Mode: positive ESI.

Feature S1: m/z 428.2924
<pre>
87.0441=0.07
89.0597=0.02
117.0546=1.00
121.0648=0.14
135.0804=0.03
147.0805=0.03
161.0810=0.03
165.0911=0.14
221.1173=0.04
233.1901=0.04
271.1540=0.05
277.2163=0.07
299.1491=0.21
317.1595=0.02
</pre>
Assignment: By mass alone: 121.0648 C8H9O+, 117.0546 C5H9O3+, 87.0441 C4H7O2+. Candidate ion formulas, none certain: C23H43NO4P+ (83% of fragment height). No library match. RT 6.2 min.

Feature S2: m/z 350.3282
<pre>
83.0858=0.08 [C6H11+]
85.1012=0.75 [C6H13+]
87.0442=0.53 [C4H7O2+]
89.0598=1.00
93.0699=0.57 [C7H9+]
103.0755=0.08 [C5H11O2+]
107.0703=0.10 [C4H11O3+]
109.1013=0.07 [C8H13+]
131.1068=0.12 [C7H15O2+]
133.0860=0.15
133.1012=0.42 [C10H13+]
150.1277=0.06 [C10H16N+]
151.0966=0.51 [C6H15O4+]
151.1118=0.36 [C10H15O+]
168.1387=0.15 [C10H18NO+]
171.1378=0.07 [C10H19O2+]
185.1537=0.18 [C11H21O2+]
200.2010=0.41
229.2159=0.08
243.2310=0.06
305.2734=0.20
333.3010=0.15 [C19H41O4+ (loss of NH3)]
</pre>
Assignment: Ion formula probably C19H44NO4+. A better scan would help confirm this. Estimated probability 0.70. RT 6.3 min.
Chance of each structure for C19H40O4 [M+NH4]+: 2-[2-(2-tridecoxyethoxy)ethoxy]ethanol, CCCCCCCCCCCCCOCCOCCOCCO, p=23%; other, p=77%

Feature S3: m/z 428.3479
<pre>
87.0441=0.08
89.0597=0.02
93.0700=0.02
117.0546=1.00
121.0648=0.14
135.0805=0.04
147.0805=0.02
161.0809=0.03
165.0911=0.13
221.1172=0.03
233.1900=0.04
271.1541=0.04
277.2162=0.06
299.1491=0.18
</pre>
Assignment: By mass alone: 121.0648 C8H9O+, 117.0546 C5H9O3+, 87.0441 C4H7O2+. Candidate ion formulas, none certain: C23H46N3O4+ (84% of fragment height). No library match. RT 6.3 min.

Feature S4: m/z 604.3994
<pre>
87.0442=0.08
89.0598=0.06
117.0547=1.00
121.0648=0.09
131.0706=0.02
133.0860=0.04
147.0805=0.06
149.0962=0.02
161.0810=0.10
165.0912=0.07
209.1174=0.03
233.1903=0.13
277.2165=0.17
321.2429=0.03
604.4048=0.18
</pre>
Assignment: Candidate ion formulas, none certain: C38H54NO5+ (95% of fragment height). If C38H54NO5+: peaks explained: 277.2165 C18H29O2+, 233.1903 C16H25O+, 165.0912 C10H13O2+, 161.0810 C7H13O4+, 147.0805 C10H11O+, 121.0648 C8H9O+, 117.0547 C5H9O3+, 87.0442 C4H7O2+. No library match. RT 6.2 min.

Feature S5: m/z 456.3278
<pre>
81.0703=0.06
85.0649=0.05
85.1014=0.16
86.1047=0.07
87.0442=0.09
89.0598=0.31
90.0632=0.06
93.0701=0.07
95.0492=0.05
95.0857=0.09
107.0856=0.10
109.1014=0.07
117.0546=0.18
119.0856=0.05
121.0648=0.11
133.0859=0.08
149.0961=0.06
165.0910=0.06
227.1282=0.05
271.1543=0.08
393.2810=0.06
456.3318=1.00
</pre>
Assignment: By mass alone: 149.0961 C10H13O+, 121.0648 C8H9O+, 119.0856 C9H11+, 117.0546 C5H9O3+, 109.1014 C8H13+, 107.0856 C8H11+, 95.0857 C7H11+, 95.0492 C6H7O+, 93.0701 C7H9+, 89.0598 C4H9O2+, 87.0442 C4H7O2+, 85.1014 C6H13+, 85.0649 C5H9O+, 81.0703 C6H9+. Commonly read as 89.0598 (polyethylene glycol unit), though other structures fit. No formula scored well. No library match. RT 6.2 min.

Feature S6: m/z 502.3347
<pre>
87.0442=0.55 [C4H7O2+]
89.0598=0.31 [C4H9O2+]
103.0390=1.00 [C4H7O3+]
117.0547=0.20 [C5H9O3+]
121.0649=0.39 [C8H9O+]
131.0704=0.41 [C6H11O3+]
133.0860=0.23 [C6H13O3+]
135.0805=0.25 [C9H11O+]
147.0654=0.10 [C6H11O4+]
147.0806=0.10 [C10H11O+]
149.0963=0.07 [C10H13O+]
165.0911=0.36 [C10H13O2+]
175.0969=0.09 [C8H15O4+]
179.1067=0.18 [C11H15O2+]
209.1175=0.11 [C12H17O3+]
221.1174=0.14 [C13H17O3+]
233.1903=0.14 [C16H25O+]
241.1435=0.32 [C13H21O4+]
277.2164=0.20 [C18H29O2+]
309.1703=0.09
373.1861=0.44 [C18H29O8+]
502.3356=0.11 [precursor]
</pre>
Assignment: Tentatively CC(C)(C)CC(C)(C)c1ccc(OCCOCCOCCOCCOCCOCC(=O)O)cc1 (C26H44O8, [M+NH4]+). Estimated probability 0.59. RT 6.1 min.
Chance of each structure for C26H44O8 [M+NH4]+: CC(C)(C)CC(C)(C)c1ccc(OCCOCCOCCOCCOCCOCC(=O)O)cc1, p=59%; CCCCCCCCc1ccc(OCCOCCOCCOCCOCCOCC(=O)O)cc1, p=12%; CCCCCC(C)(C)c1ccc(OCCOCCOCCOCCOCCOCC(=O)O)cc1, p=3%; other, p=26%

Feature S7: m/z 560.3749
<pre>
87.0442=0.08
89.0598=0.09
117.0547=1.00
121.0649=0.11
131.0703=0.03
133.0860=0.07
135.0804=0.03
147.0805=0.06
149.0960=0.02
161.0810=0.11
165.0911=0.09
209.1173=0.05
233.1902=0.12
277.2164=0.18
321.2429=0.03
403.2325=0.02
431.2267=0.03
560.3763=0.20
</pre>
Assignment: By mass alone: 133.0860 C6H13O3+, 121.0649 C8H9O+, 117.0547 C5H9O3+, 89.0598 C4H9O2+, 87.0442 C4H7O2+. Candidate ion formulas, none certain: C36H50NO4+ (89% of fragment height). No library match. RT 6.3 min.

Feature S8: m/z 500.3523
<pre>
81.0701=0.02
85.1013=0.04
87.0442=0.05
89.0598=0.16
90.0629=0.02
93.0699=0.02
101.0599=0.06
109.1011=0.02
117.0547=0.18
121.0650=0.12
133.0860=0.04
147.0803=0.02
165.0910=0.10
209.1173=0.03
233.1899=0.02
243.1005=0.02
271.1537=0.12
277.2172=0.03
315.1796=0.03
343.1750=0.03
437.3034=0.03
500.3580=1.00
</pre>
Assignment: By mass alone: 133.0860 C6H13O3+, 121.0650 C8H9O+, 117.0547 C5H9O3+, 109.1011 C8H13+, 101.0599 C5H9O2+, 93.0699 C7H9+, 89.0598 C4H9O2+, 87.0442 C4H7O2+, 85.1013 C6H13+, 81.0701 C6H9+. Commonly read as 133.0860 (polyethylene glycol unit), 89.0598 (polyethylene glycol unit), though other structures fit. No formula scored well. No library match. RT 6.2 min.

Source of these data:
Source given for the study: environmental samples
Mass spectrometer: Q Exactive
Study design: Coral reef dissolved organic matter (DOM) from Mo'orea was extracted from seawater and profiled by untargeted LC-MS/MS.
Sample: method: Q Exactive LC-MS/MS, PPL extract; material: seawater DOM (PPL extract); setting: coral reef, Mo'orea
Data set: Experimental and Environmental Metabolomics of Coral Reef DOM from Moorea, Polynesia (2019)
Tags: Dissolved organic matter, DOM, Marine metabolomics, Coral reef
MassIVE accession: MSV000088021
